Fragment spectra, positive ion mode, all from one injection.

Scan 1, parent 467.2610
347.2184:256[C19H32NaO4+] 295.1494:229 279.1551:180[C14H24NaO4+] 237.1084:218[C11H18NaO4+] 235.1297:999[C12H20NaO3+] 221.1149:240[C11H18NaO3+] 179.1046:176 177.0880:947[C9H14NaO2+] 163.0724:179[C8H12NaO2+] 123.0414:383[C5H8NaO2+]
Which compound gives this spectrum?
Tentative composition C23H40NaO8+. tR 8.8 min.

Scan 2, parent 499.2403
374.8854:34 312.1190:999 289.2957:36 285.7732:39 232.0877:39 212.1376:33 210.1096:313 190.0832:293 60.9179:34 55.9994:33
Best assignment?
Formula candidates: C25H36N2NaO7+, score 0.15. tR 3.5 min.

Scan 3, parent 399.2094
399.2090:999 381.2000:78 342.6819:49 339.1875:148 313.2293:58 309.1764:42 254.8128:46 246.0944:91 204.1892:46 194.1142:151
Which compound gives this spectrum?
The ion is C17H32N2NaO7+. Another ion of the same compound would help confirm this. tR 1.5 min.

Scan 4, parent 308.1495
308.1492:999[C17H18N5O+ (precursor)] 290.1392:21[C17H16N5+ (H2O lost)] 280.1547:82[C16H18N5+ (CO lost)] 278.1486:12 266.1022:107[C14H12N5O+ (C3H6 lost)] 265.1000:32 263.1282:116[C16H15N4+ (CH3NO lost)] 262.1463:26 261.1218:14 248.0917:18[C14H10N5+ (C3H8O lost)]
Which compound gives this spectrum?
Tentative composition C17H18N5O+. tR 4.3 min.

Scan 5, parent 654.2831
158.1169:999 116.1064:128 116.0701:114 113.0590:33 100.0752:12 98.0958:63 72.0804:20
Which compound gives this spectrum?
Formula candidates: C42H40NO6+, score 0.58. Assuming C42H40NO6+: fragments: 158.1169 C8H16NO2+, 116.1064 C6H14NO+, 116.0701 C5H10NO2+, 98.0958 C6H12N+. tR 5.1 min.

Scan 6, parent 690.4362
690.4349:107[C43H56N5O3+ (precursor)] 564.2954:59[C34H38N5O3+] 459.2728:110[C28H35N4O2+] 458.2663:143[C30H36NO3+] 387.1805:74[C23H23N4O2+] 373.1649:135[C22H21N4O2+] 352.2092:196 351.2058:999[C22H27N2O2+] 234.1847:210[C15H24NO+] 150.0910:105[C9H12NO+]
What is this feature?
[M+H]+ of C43H55N5O3; a weak lead is CCCCCCCCCc1ccc(O)c(N=Nc2ccc(NC(=O)c3ccc(N=Nc4cc(CCCCCCCCC)ccc4O)cc3)cc2)c1 or something close to it. Likely class: Benzene and substituted derivatives. tR 11.0 min.

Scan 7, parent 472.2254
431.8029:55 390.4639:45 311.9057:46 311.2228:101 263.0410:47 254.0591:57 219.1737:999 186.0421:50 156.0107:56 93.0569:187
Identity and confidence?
Formula candidates: C25H34N3O4S+, score 0.41. tR 9.5 min.

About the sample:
Instrument: LTQ Orbitrap Elite
Material: sea spray aerosol on filter
Run type: standard
Data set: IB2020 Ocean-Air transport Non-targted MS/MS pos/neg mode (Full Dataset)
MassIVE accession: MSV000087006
